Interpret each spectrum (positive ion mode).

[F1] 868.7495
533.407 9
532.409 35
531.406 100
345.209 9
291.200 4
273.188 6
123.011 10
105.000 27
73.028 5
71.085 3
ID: Tentative composition C55H98NO6+. Eluted at 637 s.

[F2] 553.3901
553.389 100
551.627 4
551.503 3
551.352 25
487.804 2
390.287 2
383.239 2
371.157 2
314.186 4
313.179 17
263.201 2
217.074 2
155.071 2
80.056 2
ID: No confident formula. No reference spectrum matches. Eluted at 602 s.

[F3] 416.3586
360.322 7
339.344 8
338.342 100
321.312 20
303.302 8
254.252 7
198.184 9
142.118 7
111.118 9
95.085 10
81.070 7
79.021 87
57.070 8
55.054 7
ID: Fragments with one fitting formula: 95.085 C7H11+, 81.070 C6H9+, 57.070 C4H9+, 55.054 C4H7+. Formula candidates: C24H50NO2S+ (score 0.11, explains 73%). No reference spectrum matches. Eluted at 637 s.

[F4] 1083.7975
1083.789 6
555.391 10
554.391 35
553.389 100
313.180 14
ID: Tentative composition C60H116NaO10S2+. This ion alone may not settle the call. Much of the strong signal is not assigned to this ion. Eluted at 620 s.

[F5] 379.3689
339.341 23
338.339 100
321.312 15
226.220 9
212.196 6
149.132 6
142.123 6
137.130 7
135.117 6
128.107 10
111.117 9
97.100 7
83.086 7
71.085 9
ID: Fragments with one fitting formula: 149.132 C11H17+, 135.117 C10H15+, 111.117 C8H15+, 97.100 C7H13+, 83.086 C6H11+, 71.085 C5H11+. No confident formula. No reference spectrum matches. Eluted at 639 s.

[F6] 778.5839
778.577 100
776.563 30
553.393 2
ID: Ion formula C43H81NNaO9+; adduct and structure open. This ion alone may not settle the call. Eluted at 608 s.

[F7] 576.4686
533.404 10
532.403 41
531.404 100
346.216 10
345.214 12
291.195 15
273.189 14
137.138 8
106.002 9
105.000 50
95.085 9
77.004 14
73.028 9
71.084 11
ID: Tentative composition C32H66NO5S+. The call may need more than this one scan. Confidence 0.52. Eluted at 617 s.
Fragment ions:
532.403 = C29H58NO5S+
531.404 = C30H59O5S+
291.195 = C18H27O3+
273.189 = C15H29O2S+
105.000 = C3H5O2S+
95.085 = C7H11+
73.028 = C3H5O2+
71.084 = C5H11+

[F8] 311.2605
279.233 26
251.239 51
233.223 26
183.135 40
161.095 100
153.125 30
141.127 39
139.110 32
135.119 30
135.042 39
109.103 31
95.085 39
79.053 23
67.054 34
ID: Ion formula C19H35O3+; adduct and structure open. Much of the strong signal is not assigned to this ion. Eluted at 614 s.

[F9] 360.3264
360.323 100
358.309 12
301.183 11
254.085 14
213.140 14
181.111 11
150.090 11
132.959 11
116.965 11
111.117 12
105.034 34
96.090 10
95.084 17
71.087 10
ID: Ion formula C22H43NNaO+; adduct and structure open. This ion alone may not settle the call. Eluted at 630 s.

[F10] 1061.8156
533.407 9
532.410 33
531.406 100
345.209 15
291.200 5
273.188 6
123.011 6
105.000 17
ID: Tentative composition C60H117O10S2+. Much of the strong signal is not assigned to this ion. Eluted at 621 s.

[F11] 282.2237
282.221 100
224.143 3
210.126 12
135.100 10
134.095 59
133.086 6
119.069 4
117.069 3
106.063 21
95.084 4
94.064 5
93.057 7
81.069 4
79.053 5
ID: Likely DBDPA, CC(C)(C)c1ccc(Nc2ccc(C(C)(C)C)cc2)cc1 or a close isomer (C20H27N, [M+H]+). Likely class: Benzene and substituted derivatives. Confidence 0.74. Eluted at 619 s.
Fragment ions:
282.221 = C20H28N+ (precursor)
224.143 = C16H18N+
210.126 = C15H16N+
134.095 = C9H12N+
117.069 = C9H9+
95.084 = C7H11+
94.064 = C6H8N+
93.057 = C6H7N+•
81.069 = C6H9+
Candidates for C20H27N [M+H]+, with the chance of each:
DBDPA, CC(C)(C)c1ccc(Nc2ccc(C(C)(C)C)cc2)cc1 (45%)
N-phenyl-4-(2,4,4-trimethylpentan-2-yl)aniline, CC(C)(C)CC(C)(C)c1ccc(Nc2ccccc2)cc1 (20%)
none of these (35%)

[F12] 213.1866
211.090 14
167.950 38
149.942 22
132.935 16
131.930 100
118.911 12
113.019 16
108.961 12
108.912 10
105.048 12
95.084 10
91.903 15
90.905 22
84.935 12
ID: Tentative composition C13H25O2+. The call may need more than this one scan. Much of the strong signal is not assigned to this ion. Eluted at 645 s.

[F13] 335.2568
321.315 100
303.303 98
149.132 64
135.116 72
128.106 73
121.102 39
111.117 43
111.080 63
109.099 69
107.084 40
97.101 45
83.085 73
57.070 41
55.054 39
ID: Fragments with one fitting formula: 149.132 C11H17+, 121.102 C9H13+, 111.117 C8H15+, 97.101 C7H13+, 83.085 C6H11+, 57.070 C4H9+, 55.054 C4H7+. No confident formula. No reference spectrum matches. Eluted at 628 s.

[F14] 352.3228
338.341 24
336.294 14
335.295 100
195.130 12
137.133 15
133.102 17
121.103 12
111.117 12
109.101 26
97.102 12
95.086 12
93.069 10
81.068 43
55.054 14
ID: Tentative composition C22H42NO2+. Confidence 0.89. Eluted at 651 s.
Fragment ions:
335.295 = C22H39O2+
137.133 = C10H17+
111.117 = C8H15+
109.101 = C8H13+
97.102 = C7H13+
95.086 = C7H11+
93.069 = C7H9+
55.054 = C4H7+

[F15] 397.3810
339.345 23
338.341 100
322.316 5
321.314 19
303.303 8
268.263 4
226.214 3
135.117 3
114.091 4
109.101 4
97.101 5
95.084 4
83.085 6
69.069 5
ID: C24H49N2O2+; most likely C24H48N2O2 as [M+H]+. No structure assigned. Confidence 0.79. Eluted at 634 s.
Fragment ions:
338.341 = C22H44NO+
321.314 = C22H41O+
303.303 = C22H39+
114.091 = C6H12NO+
97.101 = C7H13+
83.085 = C6H11+
69.069 = C5H9+

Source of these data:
Instrument: Xevo G2 Q-Tof
Run type: medium control
Title: Stachybotrys at
Tags: spirolactans
